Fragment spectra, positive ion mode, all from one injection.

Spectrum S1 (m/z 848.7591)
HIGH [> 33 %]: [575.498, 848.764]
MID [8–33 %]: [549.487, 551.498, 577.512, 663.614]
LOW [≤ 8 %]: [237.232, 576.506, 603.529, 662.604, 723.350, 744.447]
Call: Best ion formula, uncertain: C53H100NO6+. What was isolated is the M+2 isotope of that ion. Elutes at 828 s.

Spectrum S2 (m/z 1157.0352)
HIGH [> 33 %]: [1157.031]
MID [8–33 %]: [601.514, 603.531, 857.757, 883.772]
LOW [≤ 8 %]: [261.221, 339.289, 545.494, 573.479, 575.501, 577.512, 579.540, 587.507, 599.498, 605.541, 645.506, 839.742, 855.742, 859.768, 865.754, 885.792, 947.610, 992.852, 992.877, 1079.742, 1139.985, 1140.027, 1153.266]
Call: C73H138NO8+; most likely C73H134O8 as [M+NH4]+. No structure assigned. Elutes at 689 s.

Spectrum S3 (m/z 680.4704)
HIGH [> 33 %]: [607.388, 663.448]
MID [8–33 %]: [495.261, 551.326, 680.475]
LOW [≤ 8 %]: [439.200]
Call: Losses from the precursor: NH3 to 663.448. Formula candidates: C35H70NO9S+ (100% of fragment height). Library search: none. Elutes at 820 s.

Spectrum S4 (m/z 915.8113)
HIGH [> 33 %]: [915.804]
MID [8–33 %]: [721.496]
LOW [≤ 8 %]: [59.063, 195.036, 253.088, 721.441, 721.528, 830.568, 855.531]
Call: Best ion formula, uncertain: C57H107N2O6+. Another ion of the same compound would help confirm this. Elutes at 857 s.

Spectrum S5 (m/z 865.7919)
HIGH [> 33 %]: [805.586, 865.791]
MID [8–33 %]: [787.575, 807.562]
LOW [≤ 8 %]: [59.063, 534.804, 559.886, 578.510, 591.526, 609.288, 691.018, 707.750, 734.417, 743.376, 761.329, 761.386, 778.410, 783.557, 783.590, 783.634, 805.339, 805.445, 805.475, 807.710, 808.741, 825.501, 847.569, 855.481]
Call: Best ion formula, uncertain: C53H105N2O6+. Another ion of the same compound would help confirm this. Elutes at 843 s.

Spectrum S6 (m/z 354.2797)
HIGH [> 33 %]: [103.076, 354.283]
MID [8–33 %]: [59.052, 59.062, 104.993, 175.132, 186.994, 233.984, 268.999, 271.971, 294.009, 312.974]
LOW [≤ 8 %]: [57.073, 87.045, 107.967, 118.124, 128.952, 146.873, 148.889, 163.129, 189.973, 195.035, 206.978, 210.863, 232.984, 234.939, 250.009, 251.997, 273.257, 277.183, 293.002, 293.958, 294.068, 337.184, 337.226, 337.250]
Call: Low-mass fragments fit 103.076 C5H11O2+, 87.045 C4H7O2+. No formula scored well. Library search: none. Elutes at 943 s.

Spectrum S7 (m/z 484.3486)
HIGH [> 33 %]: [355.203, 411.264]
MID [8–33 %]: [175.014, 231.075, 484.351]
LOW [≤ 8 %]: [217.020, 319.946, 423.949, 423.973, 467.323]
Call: Formula candidates: C29H46N3O3+ (54% of fragment height); C25H52NNaO4P+ (65% of fragment height). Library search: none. Elutes at 873 s.

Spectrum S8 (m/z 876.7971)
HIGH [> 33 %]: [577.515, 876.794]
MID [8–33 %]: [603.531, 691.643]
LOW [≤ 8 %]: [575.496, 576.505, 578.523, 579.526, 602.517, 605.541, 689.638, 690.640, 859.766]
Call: Best ion formula, uncertain: C55H106NO6+. This spectrum alone may not be enough to confirm it. Confidence 0.69. Elutes at 761 s.
Peak assignments: 876.794: C55H106NO6+ precursor | 603.531: C39H71O4+ | 577.515: C37H69O4+

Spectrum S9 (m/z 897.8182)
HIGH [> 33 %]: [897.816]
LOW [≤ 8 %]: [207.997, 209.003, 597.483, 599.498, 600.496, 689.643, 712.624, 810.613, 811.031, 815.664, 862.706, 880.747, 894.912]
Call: Composition C57H110NaO5+; not identified further. Another ion of the same compound would help confirm this. Elutes at 695 s.

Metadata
Sample metadata: method: positive ion mode; run type: pooled QC
Title: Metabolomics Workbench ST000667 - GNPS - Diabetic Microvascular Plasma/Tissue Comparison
